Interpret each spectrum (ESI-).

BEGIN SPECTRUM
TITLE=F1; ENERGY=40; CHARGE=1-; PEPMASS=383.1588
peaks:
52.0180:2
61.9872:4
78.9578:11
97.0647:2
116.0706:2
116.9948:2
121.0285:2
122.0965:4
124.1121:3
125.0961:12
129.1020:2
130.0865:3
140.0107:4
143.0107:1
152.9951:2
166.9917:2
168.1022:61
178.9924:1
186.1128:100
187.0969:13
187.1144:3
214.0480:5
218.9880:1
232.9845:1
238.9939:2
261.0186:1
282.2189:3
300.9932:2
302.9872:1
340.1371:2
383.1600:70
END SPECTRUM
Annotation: Ranked ion formulas (unconfirmed): C14H28N2O8P-, score 0.09. tR 5.6 min.

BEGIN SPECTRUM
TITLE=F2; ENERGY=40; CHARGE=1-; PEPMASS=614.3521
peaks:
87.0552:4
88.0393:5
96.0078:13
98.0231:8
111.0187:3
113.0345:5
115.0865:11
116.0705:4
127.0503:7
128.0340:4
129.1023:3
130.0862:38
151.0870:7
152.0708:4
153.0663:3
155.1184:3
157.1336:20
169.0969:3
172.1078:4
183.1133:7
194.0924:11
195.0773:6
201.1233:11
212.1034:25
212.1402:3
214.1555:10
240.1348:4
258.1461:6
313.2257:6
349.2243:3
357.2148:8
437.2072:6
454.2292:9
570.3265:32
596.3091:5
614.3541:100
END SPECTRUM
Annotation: Unassigned. tR 5.6 min.

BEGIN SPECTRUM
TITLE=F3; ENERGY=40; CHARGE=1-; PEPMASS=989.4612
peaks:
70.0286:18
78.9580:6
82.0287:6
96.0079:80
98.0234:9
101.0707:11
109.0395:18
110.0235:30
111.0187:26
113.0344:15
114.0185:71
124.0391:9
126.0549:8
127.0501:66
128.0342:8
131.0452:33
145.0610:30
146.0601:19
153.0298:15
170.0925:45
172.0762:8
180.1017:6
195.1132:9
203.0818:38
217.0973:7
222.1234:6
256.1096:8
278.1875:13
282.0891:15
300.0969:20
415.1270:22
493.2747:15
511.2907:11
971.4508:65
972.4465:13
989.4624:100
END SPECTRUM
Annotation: Unassigned. tR 5.6 min.

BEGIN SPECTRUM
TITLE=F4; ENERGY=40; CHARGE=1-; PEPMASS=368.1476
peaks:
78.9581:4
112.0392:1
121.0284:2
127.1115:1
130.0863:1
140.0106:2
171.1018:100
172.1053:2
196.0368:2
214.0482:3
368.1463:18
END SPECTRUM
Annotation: Likely formula C14H28NO8P ([M-H]-, ion C14H27NO8P-). Likely class: Glycerophospholipids. tR 5.6 min.
Peak formulas, by exact mass: m/z 78.9581 O3P- | m/z 171.1018 C9H15O3- | m/z 368.1463 C14H27NO8P- (precursor)

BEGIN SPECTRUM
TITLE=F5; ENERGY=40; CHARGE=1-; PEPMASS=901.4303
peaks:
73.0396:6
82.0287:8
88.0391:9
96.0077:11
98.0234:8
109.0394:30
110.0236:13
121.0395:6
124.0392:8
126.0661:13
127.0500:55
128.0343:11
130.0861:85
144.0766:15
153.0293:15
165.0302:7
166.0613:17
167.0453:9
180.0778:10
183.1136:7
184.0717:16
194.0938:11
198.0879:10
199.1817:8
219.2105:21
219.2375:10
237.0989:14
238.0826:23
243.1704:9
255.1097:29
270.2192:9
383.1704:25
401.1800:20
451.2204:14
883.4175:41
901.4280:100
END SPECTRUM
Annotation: Precursor loses H2O to 883.4175. tR 5.6 min.

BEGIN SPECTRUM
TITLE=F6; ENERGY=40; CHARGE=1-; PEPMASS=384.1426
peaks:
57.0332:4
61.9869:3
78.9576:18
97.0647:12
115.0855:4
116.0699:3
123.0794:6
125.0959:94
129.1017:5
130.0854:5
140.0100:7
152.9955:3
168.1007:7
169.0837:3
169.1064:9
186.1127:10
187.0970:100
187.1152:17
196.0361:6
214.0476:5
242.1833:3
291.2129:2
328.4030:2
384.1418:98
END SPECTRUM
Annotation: A weak lead: LPE 9:1;O2, C14H28NO9P, [M-H]-. tR 5.6 min.
Peak formulas, by exact mass: m/z 57.0332 C3H5O- | m/z 78.9576 O3P- | m/z 97.0647 C6H9O- | m/z 125.0959 C8H13O- | m/z 140.0100 C2H7NO4P- | m/z 186.1127 C9H16NO3- | m/z 187.0970 C9H15O4- | m/z 196.0361 C5H11NO5P- | m/z 214.0476 C5H13NO6P- | m/z 384.1418 C14H27NO9P- (precursor)

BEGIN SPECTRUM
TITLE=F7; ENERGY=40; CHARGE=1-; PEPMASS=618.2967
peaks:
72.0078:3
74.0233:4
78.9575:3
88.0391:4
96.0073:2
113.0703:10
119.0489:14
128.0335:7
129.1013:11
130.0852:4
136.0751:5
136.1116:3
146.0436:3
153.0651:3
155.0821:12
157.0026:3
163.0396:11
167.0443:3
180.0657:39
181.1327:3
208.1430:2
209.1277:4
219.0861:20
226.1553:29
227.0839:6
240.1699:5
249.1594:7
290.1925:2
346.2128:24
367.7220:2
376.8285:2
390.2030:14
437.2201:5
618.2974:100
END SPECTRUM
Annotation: No confident match or formula. tR 5.6 min.

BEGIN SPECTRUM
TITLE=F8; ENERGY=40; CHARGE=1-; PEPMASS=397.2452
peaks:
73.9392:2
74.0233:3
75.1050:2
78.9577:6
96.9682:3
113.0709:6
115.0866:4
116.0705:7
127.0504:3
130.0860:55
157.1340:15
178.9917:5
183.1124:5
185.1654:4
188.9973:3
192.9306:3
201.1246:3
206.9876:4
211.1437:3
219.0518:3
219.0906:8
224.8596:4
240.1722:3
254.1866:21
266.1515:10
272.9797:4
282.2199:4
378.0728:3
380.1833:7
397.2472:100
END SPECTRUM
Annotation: Ranked ion formulas (unconfirmed): C19H33N4O5-, score 0.16. tR 5.6 min.

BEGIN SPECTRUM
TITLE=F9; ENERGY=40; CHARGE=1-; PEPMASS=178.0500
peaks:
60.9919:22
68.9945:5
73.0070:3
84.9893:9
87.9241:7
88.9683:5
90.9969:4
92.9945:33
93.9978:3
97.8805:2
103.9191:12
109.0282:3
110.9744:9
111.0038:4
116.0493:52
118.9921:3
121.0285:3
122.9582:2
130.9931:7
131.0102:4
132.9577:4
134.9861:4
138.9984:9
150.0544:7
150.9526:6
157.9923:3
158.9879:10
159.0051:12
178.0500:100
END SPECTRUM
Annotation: Precursor loses CO to 150.0544. tR 5.6 min.

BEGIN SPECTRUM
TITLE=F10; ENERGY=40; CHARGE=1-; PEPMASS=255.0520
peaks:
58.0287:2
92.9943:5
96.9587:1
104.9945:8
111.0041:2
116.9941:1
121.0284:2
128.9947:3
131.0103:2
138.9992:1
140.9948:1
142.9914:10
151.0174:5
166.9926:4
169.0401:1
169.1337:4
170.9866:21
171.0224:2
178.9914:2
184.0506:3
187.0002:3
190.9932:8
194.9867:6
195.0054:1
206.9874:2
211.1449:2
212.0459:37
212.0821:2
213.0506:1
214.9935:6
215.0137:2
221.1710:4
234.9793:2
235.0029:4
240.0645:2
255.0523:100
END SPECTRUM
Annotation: Likely formula C12H8N4O3 ([M-H]-, ion C12H7N4O3-). The spectrum may be mixed. tR 5.6 min.

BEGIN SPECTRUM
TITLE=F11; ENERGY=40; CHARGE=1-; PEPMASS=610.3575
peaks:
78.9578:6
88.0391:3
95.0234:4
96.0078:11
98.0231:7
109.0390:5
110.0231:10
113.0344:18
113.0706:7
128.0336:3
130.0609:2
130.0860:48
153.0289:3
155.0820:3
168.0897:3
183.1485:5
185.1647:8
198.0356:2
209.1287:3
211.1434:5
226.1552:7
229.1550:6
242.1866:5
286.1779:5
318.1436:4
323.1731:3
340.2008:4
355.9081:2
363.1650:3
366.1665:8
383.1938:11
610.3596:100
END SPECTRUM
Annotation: Unknown. tR 5.6 min.

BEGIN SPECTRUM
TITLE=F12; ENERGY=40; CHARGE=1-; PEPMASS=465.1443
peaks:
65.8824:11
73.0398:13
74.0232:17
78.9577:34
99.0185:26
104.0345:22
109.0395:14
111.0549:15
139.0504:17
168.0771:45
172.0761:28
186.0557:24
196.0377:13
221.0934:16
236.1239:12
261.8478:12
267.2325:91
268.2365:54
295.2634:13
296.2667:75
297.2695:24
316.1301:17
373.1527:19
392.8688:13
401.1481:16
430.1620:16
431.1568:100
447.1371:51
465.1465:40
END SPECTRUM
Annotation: Not annotated. tR 5.6 min.

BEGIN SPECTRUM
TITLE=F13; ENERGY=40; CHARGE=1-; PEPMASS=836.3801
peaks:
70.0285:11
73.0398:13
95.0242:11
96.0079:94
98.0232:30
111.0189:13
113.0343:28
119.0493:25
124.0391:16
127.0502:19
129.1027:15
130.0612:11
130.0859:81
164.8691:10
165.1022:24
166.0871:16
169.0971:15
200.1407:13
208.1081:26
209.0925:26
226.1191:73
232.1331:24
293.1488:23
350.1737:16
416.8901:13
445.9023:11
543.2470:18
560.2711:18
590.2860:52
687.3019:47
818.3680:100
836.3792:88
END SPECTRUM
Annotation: Precursor loses H2O to 818.3680. tR 5.6 min.

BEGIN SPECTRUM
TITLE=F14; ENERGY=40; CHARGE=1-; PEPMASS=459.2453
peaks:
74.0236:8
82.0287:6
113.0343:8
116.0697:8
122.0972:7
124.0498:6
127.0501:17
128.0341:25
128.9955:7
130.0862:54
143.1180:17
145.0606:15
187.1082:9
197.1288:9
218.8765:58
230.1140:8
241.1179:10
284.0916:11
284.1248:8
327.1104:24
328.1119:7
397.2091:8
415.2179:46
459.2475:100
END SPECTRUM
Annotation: Not annotated. tR 5.6 min.

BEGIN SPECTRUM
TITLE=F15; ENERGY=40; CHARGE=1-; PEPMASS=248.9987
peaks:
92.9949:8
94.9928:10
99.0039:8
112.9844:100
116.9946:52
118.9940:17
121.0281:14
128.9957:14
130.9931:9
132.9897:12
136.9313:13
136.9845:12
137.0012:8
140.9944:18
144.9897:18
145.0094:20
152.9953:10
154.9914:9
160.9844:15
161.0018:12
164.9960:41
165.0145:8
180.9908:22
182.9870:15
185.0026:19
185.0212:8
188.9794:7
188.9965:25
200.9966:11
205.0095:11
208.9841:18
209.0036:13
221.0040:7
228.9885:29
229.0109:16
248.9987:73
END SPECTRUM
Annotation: Ion formula probably C7H3F6O3-. This scan alone may not settle the call. The spectrum may be mixed. tR 5.6 min.
Peak formulas, by exact mass: m/z 92.9949 C3F3- | m/z 99.0039 C5HF2- | m/z 112.9844 C2F3O2- | m/z 116.9946 C5F3- | m/z 118.9940 C4HF2O2- | m/z 132.9897 C5F3O- | m/z 136.9845 C4F3O2- | m/z 152.9953 C5HF4O- | m/z 154.9914 C5F5- | m/z 188.9965 C5H2F5O2- | m/z 221.0040 C6H3F6O2- | m/z 248.9987 C7H3F6O3- (precursor)

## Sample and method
Organism or sample type: Edwardsiella tarda
Mass spectrometer: Agilent 6470A
Time: 5 h
Material: Bacterial cells
Strain: ATCC 15947
Medium: M9 minimal medium
Treatment: control (no arginine)
Sample metadata: sample source: Wild-type
Data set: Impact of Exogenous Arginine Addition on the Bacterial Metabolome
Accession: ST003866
